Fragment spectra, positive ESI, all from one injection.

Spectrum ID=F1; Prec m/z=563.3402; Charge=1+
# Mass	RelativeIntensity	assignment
74.097	0.10
107.087	0.04	C8H11+
365.057	0.07
491.320	0.39	C23H48NaO9+ (loss of C3H4O2)
505.337	0.23	C26H49O9+ (loss of H3NaO2)
563.342	1.00	precursor
END
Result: Likely formula C26H52O11 ([M+Na]+, ion C26H52NaO11+). This ion alone may not settle the call. Confidence 0.80. RT = 7.2 min

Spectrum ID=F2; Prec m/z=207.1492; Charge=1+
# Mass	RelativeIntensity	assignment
72.045	1.00	C3H6NO+
147.116	0.03
149.024	0.04
165.102	0.15	C9H13N2O+ (loss of C3H6)
207.150	0.41	precursor
END
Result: Likely Isoproturon, CC(C)c1ccc(NC(=O)N(C)C)cc1 (C12H18N2O, [M+H]+). Confidence 0.87. RT = 7.2 min.
Ranked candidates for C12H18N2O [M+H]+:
Isoproturon, CC(C)c1ccc(NC(=O)N(C)C)cc1 (0.87)
none of these (0.13)

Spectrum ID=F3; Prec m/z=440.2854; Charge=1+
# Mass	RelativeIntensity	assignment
57.034	0.05	C3H5O+
59.050	0.21	C3H7O+
69.070	1.00	C5H9+
74.097	0.31
85.029	0.04
87.081	0.05	C5H11O+
89.060	0.04
97.065	0.06	C6H9O+
115.076	0.80	C6H11O2+
117.055	0.07	C5H9O3+
133.086	0.12	C6H13O3+
133.101	0.03
155.106	0.21	C9H15O2+
173.117	0.21	C9H17O3+
231.160	0.03
309.070	0.03
END
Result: Ion formula probably C20H42NO9+. Confidence 0.51. RT = 7.2 min

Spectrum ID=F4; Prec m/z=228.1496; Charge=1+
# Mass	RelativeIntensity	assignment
50.919	0.22
55.055	0.30	C4H7+
57.070	0.25	C4H9+
58.970	0.18
67.055	0.37	C5H7+
69.071	0.35	C5H9+
83.086	0.40	C6H11+
95.086	1.00	C7H11+
97.065	0.22
109.101	0.54	C8H13+
194.902	0.22
END
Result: Ion formula probably C14H18N3+. Confidence 0.59. RT = 7.2 min

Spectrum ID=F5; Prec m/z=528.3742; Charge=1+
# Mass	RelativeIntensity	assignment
59.050	0.47	C3H7O+
74.097	0.04
87.045	1.00	C4H7O2+
103.076	0.06	C5H11O2+
117.091	0.06	C6H13O2+
127.075	0.05	C7H11O2+
131.070	0.21	C6H11O3+
145.086	0.05	C7H13O3+
END
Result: Likely formula C25H50O10 ([M+NH4]+, ion C25H54NO10+). Confidence 0.86. RT = 7.2 min

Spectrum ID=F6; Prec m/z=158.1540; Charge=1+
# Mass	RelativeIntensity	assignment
55.935	0.17
57.071	0.20	C4H9+
72.081	0.02	C4H10N+ (loss of C5H10O)
72.938	0.02
78.998	0.02
88.969	0.02
90.948	0.03
97.008	0.05
102.092	0.51	C5H12NO+ (loss of C4H8)
106.992	0.07
113.060	0.02
125.003	0.17
125.961	0.02
128.951	0.10
135.945	0.04
146.961	0.09
153.956	0.05
158.154	1.00	precursor
END
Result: Likely formula C9H19NO ([M+H]+, ion C9H20NO+). Confidence 0.89. RT = 7.3 min.
Ranked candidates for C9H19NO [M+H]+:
3-methyl-N-(2-methylpropyl)butanamide, CC(C)CNC(=O)CC(C)C (0.06)
N-(2-methylpropyl)pentanamide, CCCCC(=O)NCC(C)C (0.06)
N,N-dibutylformamide, CCCCN(C=O)CCCC (0.05)
none of these (0.83)

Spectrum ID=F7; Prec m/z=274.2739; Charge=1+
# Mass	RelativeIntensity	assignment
57.034	0.02	C3H5O+
57.071	0.15	C4H9+
60.081	0.28	C3H10N+
71.086	0.07	C5H11+
75.045	0.04	C3H7O2+
83.086	0.01	C6H11+
85.102	0.07	C6H13+
88.076	0.02	C4H10NO+
274.274	1.00	precursor
END
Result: Tentatively (3-decoxy-2-hydroxypropyl)-trimethylazanium, CCCCCCCCCCOCC(O)C[N+](C)(C)C or a related isomer (C16H36NO2, [M]+). Confidence 0.54. RT = 7.2 min.
Ranked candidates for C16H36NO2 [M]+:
(3-decoxy-2-hydroxypropyl)-trimethylazanium, CCCCCCCCCCOCC(O)C[N+](C)(C)C (0.54)
none of these (0.46)

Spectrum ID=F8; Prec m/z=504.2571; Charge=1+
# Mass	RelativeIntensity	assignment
74.097	0.40	C4H12N+
123.045	0.05	C7H7O2+
194.146	0.05
331.224	0.13
357.203	1.00	C20H30NaO4+
462.951	0.06
504.252	0.11	precursor
END
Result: Likely formula C25H39NO8 ([M+Na]+, ion C25H39NNaO8+). This ion alone may not settle the call. Confidence 0.76. RT = 7.3 min

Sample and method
Source given for the study: environmental samples
Instrument: Q Exactive HF
Preparation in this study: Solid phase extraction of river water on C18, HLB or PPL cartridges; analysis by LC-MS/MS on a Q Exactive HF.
Extract: HLB solid phase extraction
Material: river water dissolved organic matter
Project: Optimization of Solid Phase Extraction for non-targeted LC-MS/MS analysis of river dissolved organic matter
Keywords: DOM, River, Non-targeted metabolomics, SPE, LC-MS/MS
